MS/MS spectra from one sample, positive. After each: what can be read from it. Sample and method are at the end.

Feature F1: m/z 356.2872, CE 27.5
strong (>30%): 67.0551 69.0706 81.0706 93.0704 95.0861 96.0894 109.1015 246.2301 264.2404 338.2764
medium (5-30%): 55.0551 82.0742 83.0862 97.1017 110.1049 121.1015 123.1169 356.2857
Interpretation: Losses from the precursor: H2O to 338.2764. By mass alone: 123.1169 C9H15+, 121.1015 C9H13+, 109.1015 C8H13+, 97.1017 C7H13+, 95.0861 C7H11+, 93.0704 C7H9+, 83.0862 C6H11+, 81.0706 C6H9+, 69.0706 C5H9+.

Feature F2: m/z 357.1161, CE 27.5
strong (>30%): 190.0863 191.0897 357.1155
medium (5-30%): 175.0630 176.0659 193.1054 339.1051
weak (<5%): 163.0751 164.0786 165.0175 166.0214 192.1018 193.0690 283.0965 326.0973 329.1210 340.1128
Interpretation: Unknown.

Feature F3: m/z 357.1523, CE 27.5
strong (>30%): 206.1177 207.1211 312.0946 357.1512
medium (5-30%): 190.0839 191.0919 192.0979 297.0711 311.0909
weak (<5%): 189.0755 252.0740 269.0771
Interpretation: Losses from the precursor: C2H7N to 312.0946.

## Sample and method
Organism listed for the study: Coptis chinensis
Mass spectrometer: Q Exactive
Project: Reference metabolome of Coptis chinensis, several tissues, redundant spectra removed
